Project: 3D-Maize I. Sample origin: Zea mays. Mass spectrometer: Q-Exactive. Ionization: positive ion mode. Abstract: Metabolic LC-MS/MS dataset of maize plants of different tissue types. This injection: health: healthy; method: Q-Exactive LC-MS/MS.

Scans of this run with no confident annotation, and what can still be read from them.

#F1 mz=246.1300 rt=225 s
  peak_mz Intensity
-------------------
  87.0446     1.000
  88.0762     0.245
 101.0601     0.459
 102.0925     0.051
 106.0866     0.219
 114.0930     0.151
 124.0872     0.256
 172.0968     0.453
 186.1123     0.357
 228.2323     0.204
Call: Small ions: 106.0866 C4H12NO2+, 88.0762 C4H10NO+.

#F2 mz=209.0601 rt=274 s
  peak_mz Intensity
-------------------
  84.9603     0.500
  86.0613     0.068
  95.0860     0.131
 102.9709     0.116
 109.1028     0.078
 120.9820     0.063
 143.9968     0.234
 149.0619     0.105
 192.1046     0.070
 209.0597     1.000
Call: Unassigned.

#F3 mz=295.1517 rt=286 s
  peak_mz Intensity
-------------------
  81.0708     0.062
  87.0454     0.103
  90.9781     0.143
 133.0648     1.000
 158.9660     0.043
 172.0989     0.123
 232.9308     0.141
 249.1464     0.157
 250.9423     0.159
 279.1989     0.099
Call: Neutral losses: CH2O2 to 249.1464.

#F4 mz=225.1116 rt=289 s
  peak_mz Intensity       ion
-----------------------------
  81.0705     0.084   C6H9+
  83.0861     1.000  C6H11+
  90.9771     0.287
  95.0860     0.037
 105.0351     0.178
 106.0371     0.031
 109.1016     0.036
 158.0812     0.257
 183.0805     0.100
 184.0839     0.050
Call: C12H17O4+; most likely C12H16O4 as [M+H]+. No structure assigned.

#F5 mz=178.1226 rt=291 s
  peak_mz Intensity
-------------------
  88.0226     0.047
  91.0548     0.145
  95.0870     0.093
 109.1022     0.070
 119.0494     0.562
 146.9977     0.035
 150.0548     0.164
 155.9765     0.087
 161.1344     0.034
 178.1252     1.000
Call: Neutral losses: C3H9N to 119.0494. Small ions: 91.0548 C7H7+. Possible markers: 91.0548 (benzyl or tropylium). Tentative formulas, best first: C11H16NO+ (score 0.16, explains 27%).

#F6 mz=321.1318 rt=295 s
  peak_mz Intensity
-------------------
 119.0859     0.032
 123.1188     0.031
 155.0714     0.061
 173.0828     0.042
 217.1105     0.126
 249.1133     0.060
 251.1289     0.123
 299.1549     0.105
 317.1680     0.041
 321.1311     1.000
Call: Best ion formula, uncertain: C15H22NaO6+. A better scan would help confirm this.

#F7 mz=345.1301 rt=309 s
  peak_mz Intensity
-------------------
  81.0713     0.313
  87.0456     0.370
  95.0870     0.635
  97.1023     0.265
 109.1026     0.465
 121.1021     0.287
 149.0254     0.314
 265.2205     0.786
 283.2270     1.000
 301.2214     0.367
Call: Small ions: 121.1021 C9H13+.

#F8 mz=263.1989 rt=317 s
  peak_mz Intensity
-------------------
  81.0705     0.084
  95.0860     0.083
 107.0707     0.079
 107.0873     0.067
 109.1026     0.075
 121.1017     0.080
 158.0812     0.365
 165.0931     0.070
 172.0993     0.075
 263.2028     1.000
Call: Small ions: 107.0707 C4H11O3+, 95.0860 C7H11+, 81.0705 C6H9+.

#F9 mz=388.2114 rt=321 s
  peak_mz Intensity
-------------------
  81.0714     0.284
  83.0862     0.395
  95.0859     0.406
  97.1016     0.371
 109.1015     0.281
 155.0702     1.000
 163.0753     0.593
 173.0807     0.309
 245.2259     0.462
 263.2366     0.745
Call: Small ions: 109.1015 C8H13+, 97.1016 C7H13+, 95.0859 C7H11+, 83.0862 C6H11+.

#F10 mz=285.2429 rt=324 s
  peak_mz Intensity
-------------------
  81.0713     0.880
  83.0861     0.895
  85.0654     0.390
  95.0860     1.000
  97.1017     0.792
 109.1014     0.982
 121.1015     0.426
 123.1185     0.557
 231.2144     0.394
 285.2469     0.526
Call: Tentative formulas, best first: C17H33O3+ (score 0.71, explains 55%). Assuming C17H33O3+: assigned ions: 121.1015 C9H13+, 109.1014 C8H13+, 97.1017 C7H13+, 95.0860 C7H11+, 85.0654 C5H9O+, 83.0861 C6H11+.

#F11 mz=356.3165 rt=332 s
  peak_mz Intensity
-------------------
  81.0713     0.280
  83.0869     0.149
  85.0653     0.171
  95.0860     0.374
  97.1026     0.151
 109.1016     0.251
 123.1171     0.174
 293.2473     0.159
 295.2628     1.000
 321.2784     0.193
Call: The ion is C21H42NO3+.

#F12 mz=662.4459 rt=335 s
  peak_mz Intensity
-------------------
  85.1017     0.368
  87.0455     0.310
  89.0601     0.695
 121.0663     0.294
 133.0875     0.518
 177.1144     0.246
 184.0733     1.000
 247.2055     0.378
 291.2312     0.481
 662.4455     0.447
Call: Small ions: 89.0601 C4H9O2+, 85.1017 C6H13+. Possible markers: 89.0601 (polyethylene glycol unit).

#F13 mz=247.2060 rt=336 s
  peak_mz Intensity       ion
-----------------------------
  81.0704     0.094   C6H9+
  87.0446     0.122
  93.0703     0.091   C7H9+
  95.0859     0.137  C7H11+
 109.1016     0.098  C8H13+
 124.0870     0.269
 135.1187     0.099
 173.1325     0.089 C13H17+ (loss of C4H10O)
 229.1950     0.259 C17H25+ (loss of H2O)
 247.2054     1.000 C17H27O+ precursor
Call: Best ion formula, uncertain: C17H27O+. A better scan would help confirm this.
Candidates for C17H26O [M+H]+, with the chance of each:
- 0.10 CC(=O)CC1(C)C2CC3(CC=C2C)C(C)CCC13
- 0.90 not listed

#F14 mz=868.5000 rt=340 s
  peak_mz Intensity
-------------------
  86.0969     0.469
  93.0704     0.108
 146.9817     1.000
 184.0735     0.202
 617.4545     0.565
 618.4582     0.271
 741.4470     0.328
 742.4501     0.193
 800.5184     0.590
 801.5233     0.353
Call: Small ions: 93.0704 C7H9+, 86.0969 C5H12N+.

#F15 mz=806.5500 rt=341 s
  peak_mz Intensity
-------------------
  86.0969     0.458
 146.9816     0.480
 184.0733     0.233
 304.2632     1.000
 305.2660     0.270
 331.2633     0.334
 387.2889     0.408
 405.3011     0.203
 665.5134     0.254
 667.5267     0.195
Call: Small ions: 86.0969 C5H12N+.

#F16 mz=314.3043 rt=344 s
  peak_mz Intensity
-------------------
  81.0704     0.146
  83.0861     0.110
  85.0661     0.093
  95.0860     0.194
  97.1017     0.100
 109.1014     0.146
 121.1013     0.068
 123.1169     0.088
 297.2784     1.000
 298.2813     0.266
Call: The ion is C19H40NO2+.

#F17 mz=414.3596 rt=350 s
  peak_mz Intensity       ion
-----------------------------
  81.0705     0.378   C6H9+
  83.0861     0.406  C6H11+
  95.0860     0.609  C7H11+
  97.1017     0.225  C7H13+
 109.1016     0.403  C8H13+
 119.0857     0.473  C9H11+
 123.1185     0.220
 137.1343     0.166
 351.3259     1.000 C23H43O2+ (loss of CH5NO2)
 352.3291     0.316
Call: C24H48NO4+; most likely C24H44O4 as [M+NH4]+. No structure assigned.

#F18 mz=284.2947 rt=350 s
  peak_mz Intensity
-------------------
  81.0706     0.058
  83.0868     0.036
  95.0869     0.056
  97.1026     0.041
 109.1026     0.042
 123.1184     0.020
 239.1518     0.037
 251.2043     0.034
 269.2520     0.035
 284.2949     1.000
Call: The ion is C18H38NO+.

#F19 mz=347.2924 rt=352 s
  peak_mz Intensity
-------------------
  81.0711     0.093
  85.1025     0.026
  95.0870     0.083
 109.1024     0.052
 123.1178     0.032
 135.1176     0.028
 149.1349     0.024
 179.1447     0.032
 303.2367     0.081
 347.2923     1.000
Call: The ion is C21H40NaO2+. This ion alone may not settle the call.

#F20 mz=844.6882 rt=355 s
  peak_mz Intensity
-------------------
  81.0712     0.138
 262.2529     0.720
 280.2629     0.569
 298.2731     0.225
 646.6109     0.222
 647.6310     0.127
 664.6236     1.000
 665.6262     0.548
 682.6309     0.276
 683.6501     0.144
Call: The ion is C48H94NO10+.

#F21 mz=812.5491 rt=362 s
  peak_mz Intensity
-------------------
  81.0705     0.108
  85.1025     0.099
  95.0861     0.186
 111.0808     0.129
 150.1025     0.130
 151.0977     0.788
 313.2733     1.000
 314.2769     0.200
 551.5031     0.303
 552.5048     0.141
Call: Small ions: 111.0808 C7H11O+, 95.0861 C7H11+, 81.0705 C6H9+.

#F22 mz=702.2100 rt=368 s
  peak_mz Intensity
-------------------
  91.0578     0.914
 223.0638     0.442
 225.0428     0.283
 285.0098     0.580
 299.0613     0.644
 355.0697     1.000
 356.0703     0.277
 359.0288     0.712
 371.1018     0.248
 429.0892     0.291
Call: Likely siloxane background ion.

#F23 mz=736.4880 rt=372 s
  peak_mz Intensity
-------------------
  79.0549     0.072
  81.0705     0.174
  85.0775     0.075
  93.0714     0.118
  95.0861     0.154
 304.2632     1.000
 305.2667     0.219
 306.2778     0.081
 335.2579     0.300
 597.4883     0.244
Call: Best ion formula, uncertain: C41H71NO8P+. A better scan would help confirm this.

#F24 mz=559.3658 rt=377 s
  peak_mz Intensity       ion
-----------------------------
  85.0766     1.000 C4H9N2+
  86.0977     0.028
  87.0922     0.569 C4H11N2+
 251.0516     0.054
 307.1153     0.122
 363.1721     0.215 C20H28O4P+
 364.1814     0.055
 419.2422     0.098
 475.3035     0.061
 519.2725     0.058
Call: Best ion formula, uncertain: C32H52N2O4P+. This ion alone may not settle the call.

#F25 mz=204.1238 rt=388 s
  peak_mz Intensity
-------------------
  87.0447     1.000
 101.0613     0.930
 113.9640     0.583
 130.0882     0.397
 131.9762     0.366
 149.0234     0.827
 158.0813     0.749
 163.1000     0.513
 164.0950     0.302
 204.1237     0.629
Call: Best ion formula, uncertain: C9H18NO4+. Much of the strong signal is not assigned to this ion.

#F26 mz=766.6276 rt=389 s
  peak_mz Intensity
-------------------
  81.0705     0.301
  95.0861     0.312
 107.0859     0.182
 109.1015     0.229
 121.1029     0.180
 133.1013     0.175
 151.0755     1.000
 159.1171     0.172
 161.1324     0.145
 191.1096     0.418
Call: Small ions: 159.1171 C12H15+, 133.1013 C10H13+, 109.1015 C8H13+, 107.0859 C8H11+, 95.0861 C7H11+, 81.0705 C6H9+.

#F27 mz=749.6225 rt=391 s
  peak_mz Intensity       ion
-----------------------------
  81.0705     0.348   C6H9+
  95.0860     0.297  C7H11+
 107.0859     0.146  C8H11+
 109.1015     0.228  C8H13+
 121.1014     0.224  C9H13+
 149.1328     0.158 C11H17+
 151.0753     1.000 C9H11O2+
 191.1066     0.383 C12H15O2+
 205.1226     0.180 C13H17O2+
 749.6234     0.194 C53H81O2+ precursor
Call: Best ion formula, uncertain: C53H81O2+. Class: Prenol lipids.
Candidates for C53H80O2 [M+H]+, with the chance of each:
- 0.23 Plastoquinone, CC(C)=CCCC(C)=CCCC(C)=CCCC(C)=CCCC(C)=CCCC(C)=CCCC(C)=CCCC(C)=CCCC(C)=CCC1=CC(=O)C(C)=C(C)C1=O
- 0.04 CC(C)=CCCC(C)=CCCC(C)=CCCC(C)=CCCC(C)=CCCC=C(C)CCC(C)=CCCC(C)=CCCC(C)=CCC1=CC(=O)C(C)=C(C)C1=O
- 0.73 not listed

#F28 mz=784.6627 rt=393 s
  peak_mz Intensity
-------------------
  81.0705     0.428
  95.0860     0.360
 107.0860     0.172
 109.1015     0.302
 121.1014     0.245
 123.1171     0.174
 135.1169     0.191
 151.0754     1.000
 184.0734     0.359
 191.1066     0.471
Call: Small ions: 135.1169 C10H15+, 123.1171 C9H15+, 121.1014 C9H13+, 109.1015 C8H13+, 107.0860 C8H11+, 95.0860 C7H11+, 81.0705 C6H9+.

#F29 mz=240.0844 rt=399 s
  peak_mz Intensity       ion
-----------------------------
  86.0607     0.031
  87.0446     0.693 C4H7O2+
  88.0479     0.032
 158.0811     0.236 C7H12NO3+ (loss of C2H3NaO2)
 159.0862     0.020
 172.0762     0.035
 172.0967     1.000 C8H14NO3+ (loss of CHNaO2)
 173.1003     0.098
 180.0660     0.016
 240.0882     0.067
Call: C9H15NNaO5+; most likely C9H15NO5 as [M+Na]+. No structure assigned. Class: Carboxylic acids and derivatives. This ion alone may not settle the call.

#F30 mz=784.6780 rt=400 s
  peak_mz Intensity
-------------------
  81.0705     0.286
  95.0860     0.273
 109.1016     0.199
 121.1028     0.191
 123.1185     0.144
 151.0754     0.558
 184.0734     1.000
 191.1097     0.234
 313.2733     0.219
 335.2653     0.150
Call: Small ions: 109.1016 C8H13+, 95.0860 C7H11+, 81.0705 C6H9+.

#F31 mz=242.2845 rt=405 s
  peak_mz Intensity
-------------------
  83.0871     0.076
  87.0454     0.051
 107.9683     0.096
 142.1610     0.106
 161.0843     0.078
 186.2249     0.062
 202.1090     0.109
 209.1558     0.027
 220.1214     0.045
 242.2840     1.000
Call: Best ion formula, uncertain: C16H36N+.

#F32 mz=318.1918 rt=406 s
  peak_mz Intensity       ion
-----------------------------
  83.0867     0.011
  87.0452     0.024
  90.9780     0.016
  98.1050     0.014
 113.0599     1.000 C6H9O2+
 114.0650     0.059
 140.0450     0.010
Call: C15H28NO6+; most likely C15H24O6 as [M+NH4]+. No structure assigned.
Candidates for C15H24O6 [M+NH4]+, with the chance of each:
- 0.08 2-[2-(2-prop-2-enoyloxypropoxy)propoxy]propyl prop-2-enoate, C=CC(=O)OCC(C)OCC(C)OCC(C)OC(=O)C=C
- 0.04 C=C(C)C(=O)OCCOCCCOCCOC(=O)C(=C)C
- 0.88 not listed

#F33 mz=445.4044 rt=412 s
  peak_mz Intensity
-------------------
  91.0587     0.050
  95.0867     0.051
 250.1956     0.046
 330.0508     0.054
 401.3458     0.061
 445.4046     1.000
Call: Best ion formula, uncertain: C30H53O2+. A better scan would help confirm this.

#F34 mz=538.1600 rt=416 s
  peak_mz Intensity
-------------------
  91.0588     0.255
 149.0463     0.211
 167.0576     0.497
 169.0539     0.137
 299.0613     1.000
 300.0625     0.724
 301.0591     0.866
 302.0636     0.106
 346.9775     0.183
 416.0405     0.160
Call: Small ions: 149.0463 C6H5N4O+.
